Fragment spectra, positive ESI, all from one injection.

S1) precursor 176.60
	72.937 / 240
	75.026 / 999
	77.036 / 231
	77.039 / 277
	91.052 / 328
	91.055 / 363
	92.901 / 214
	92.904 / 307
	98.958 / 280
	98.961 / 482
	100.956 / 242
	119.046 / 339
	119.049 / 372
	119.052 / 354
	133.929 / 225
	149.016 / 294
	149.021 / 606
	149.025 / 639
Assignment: No formula scored well. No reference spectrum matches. Retention 12.0 min.

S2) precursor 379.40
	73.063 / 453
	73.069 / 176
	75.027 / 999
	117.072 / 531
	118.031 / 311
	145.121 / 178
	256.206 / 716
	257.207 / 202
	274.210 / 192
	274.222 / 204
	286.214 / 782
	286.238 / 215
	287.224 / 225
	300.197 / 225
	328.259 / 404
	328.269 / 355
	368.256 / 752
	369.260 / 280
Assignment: No formula scored well. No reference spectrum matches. Retention 12.0 min.

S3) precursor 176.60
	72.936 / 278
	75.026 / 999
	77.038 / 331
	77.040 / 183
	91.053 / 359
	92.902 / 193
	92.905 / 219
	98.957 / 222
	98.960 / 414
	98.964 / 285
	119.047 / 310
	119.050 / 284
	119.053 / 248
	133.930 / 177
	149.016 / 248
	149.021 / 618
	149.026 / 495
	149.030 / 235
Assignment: No formula scored well. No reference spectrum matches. Retention 12.0 min.

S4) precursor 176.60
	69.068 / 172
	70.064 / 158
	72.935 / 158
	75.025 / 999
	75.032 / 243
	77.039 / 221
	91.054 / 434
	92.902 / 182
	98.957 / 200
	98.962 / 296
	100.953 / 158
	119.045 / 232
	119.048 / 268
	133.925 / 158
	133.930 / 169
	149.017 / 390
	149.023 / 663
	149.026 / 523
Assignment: No formula scored well. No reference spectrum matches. Retention 12.1 min.

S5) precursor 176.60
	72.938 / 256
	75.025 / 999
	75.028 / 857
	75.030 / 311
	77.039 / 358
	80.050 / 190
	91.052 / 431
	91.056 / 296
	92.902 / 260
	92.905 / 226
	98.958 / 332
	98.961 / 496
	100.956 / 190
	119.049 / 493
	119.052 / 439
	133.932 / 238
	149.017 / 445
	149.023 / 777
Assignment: No formula scored well. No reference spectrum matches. Retention 12.1 min.

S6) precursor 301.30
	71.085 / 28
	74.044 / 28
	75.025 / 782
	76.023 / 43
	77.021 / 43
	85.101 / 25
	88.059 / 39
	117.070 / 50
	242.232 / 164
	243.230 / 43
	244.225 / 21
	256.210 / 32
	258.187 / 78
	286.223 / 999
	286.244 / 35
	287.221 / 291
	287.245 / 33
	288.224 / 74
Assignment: No formula scored well. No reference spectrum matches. Retention 12.1 min.

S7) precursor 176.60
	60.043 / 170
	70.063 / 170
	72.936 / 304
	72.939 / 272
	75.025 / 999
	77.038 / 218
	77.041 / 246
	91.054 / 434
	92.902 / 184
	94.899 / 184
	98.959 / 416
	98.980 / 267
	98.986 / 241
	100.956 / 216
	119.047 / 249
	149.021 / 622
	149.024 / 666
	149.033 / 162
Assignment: No formula scored well. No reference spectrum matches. Retention 12.1 min.

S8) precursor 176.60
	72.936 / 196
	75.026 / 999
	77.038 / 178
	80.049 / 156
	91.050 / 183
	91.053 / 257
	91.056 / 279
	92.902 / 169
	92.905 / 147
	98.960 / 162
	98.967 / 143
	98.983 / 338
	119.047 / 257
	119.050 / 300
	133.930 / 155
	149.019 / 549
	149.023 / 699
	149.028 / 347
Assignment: No formula scored well. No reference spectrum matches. Retention 12.1 min.

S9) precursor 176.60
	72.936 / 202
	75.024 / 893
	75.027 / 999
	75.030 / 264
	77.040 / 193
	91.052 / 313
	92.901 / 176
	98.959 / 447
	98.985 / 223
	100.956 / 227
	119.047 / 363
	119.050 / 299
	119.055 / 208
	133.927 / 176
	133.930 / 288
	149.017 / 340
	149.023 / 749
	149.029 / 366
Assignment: No formula scored well. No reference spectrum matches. Retention 12.1 min.

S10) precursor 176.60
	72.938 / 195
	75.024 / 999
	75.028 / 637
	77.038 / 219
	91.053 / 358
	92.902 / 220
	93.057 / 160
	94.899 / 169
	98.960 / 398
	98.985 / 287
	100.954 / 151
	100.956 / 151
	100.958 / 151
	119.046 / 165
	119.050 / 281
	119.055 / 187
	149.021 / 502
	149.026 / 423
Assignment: No formula scored well. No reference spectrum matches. Retention 12.1 min.

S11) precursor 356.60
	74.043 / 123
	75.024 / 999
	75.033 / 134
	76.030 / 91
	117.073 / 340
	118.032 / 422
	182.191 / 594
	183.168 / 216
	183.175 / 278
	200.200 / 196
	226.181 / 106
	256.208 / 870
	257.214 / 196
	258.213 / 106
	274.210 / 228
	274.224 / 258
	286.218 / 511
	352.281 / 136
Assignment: No formula scored well. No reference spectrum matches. Retention 12.2 min.

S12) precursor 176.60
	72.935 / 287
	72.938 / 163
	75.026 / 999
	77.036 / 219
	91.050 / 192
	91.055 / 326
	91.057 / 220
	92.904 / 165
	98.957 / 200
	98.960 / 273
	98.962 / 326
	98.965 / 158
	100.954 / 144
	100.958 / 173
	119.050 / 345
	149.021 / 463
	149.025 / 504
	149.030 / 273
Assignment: No formula scored well. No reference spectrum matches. Retention 12.2 min.

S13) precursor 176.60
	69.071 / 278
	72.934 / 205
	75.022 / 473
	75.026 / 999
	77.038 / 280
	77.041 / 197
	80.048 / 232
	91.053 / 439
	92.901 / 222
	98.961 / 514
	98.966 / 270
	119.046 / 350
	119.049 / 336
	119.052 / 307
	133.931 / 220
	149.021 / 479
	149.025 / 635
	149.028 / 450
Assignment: No formula scored well. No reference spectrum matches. Retention 12.2 min.

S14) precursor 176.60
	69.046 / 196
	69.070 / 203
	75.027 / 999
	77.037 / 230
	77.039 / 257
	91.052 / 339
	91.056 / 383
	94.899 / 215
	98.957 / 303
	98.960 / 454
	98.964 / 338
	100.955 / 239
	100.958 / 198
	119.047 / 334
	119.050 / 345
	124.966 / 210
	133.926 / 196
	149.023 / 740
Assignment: No formula scored well. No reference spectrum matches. Retention 12.2 min.

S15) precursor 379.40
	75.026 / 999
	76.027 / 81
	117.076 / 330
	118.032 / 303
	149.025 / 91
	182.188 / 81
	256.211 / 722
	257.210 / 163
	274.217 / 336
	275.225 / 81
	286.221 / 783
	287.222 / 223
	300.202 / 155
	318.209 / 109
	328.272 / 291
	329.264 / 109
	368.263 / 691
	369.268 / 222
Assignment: No formula scored well. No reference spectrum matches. Retention 12.2 min.

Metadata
Organism listed for the study: Water
Sample: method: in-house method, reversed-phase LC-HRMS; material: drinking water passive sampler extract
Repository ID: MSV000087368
